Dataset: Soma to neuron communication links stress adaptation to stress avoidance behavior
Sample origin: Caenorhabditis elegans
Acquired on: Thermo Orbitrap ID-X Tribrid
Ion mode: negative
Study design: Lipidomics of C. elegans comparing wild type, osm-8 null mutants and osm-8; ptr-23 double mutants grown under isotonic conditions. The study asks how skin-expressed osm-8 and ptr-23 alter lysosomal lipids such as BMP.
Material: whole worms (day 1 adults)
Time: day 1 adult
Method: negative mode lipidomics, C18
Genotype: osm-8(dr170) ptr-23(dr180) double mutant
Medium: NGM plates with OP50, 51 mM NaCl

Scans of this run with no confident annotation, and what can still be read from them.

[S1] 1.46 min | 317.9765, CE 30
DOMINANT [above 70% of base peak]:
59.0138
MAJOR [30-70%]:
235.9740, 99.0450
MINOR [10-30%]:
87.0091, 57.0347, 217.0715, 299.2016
No annotation. The spectrum may be mixed.

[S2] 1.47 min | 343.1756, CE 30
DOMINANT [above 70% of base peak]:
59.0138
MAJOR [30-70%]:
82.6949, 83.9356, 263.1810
Best ion formula, uncertain: C17H27O7-. Much of the strong signal is not assigned to this ion. The spectrum may be mixed.

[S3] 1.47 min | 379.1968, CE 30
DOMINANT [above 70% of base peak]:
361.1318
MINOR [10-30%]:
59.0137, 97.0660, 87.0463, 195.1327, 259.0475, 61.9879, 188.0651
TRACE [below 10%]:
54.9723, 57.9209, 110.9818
Best ion formula, uncertain: C17H31O9-. Another ion of the same compound would help confirm this. Much of the strong signal is not assigned to this ion. The spectrum may be mixed.

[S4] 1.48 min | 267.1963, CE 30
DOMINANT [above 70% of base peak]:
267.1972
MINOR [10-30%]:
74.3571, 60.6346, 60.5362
Best ion formula, uncertain: C16H27O3-. Another ion of the same compound would help confirm this. The spectrum may be mixed.

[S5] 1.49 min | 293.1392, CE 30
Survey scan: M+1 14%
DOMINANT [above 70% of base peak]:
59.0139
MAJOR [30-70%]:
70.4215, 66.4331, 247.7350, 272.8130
Best ion formula, uncertain: C16H21O5-. Much of the strong signal is not assigned to this ion.

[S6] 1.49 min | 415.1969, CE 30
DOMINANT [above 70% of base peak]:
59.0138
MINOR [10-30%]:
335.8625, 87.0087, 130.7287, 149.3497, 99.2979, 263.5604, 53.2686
Best ion formula, uncertain: C20H31O9-. (p = 0.85) The spectrum may be mixed.
Peak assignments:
- 59.0138 = C2H3O2-
- 87.0087 = C3H3O3-

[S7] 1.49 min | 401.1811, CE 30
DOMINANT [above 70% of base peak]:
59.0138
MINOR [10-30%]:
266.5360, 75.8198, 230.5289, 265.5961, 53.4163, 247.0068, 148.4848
Ion formula C19H29O9-; adduct and structure open. A better scan would help confirm this. Much of the strong signal is not assigned to this ion. The spectrum may be mixed.

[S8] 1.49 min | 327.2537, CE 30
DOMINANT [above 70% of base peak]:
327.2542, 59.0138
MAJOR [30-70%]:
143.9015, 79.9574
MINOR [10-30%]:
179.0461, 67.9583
Ion formula C19H35O4-; adduct and structure open. The spectrum may be mixed.

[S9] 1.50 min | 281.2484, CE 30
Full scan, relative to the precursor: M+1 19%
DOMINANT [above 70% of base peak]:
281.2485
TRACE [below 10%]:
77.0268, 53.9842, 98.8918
Best ion formula, uncertain: C18H33O2-. A better scan would help confirm this.

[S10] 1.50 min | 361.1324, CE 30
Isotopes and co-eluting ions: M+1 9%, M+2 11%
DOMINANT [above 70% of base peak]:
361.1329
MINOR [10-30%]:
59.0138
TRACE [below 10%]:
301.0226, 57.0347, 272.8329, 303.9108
Formula candidates: C16H25O7S- (score 0.50, explains 55%). The first would be C16H26O7S as [M-H]-. Assuming C16H25O7S-: fragments: 59.0138 C2H3O2-, 57.0347 C3H5O-.

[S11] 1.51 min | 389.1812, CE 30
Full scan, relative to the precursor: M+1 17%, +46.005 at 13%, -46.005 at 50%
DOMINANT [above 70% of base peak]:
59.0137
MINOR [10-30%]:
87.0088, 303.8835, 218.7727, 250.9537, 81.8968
Best ion formula, uncertain: C18H29O9-. (p = 0.76).
Peak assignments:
- 59.0137 = C2H3O2-
- 87.0088 = C3H3O3-

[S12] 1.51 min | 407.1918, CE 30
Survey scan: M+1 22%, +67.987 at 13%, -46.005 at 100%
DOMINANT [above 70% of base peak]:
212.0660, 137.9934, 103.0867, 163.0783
Best ion formula, uncertain: C18H31O10-. A better scan would help confirm this. Much of the strong signal is not assigned to this ion.

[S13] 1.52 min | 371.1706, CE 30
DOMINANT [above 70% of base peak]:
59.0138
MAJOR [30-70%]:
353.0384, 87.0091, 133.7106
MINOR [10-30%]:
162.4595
Best ion formula, uncertain: C18H27O8-. A better scan would help confirm this. (p = 0.86) The spectrum may be mixed.
Peak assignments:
- 59.0138 = C2H3O2-
- 87.0091 = C3H3O3-

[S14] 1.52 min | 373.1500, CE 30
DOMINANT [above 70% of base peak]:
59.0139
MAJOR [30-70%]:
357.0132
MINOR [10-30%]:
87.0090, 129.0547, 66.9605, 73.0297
Best ion formula, uncertain: C17H25O9-. A better scan would help confirm this. (p = 0.83) The spectrum may be mixed.
Peak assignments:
- 59.0139 = C2H3O2-
- 73.0297 = C3H5O2-
- 87.0090 = C3H3O3-
- 129.0547 = C6H9O3-

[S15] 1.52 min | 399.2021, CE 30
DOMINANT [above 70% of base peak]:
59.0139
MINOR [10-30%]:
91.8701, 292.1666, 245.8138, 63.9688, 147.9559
Best ion formula, uncertain: C20H31O8-. A better scan would help confirm this. The spectrum may be mixed.

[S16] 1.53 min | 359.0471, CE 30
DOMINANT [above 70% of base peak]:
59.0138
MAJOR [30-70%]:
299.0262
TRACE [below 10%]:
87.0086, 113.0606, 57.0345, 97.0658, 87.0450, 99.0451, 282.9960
Losses from the precursor: C2H4O2 to 299.0262. Formula candidates: C22H12ClO3- (score 0.34, explains 88%). The spectrum may be mixed.
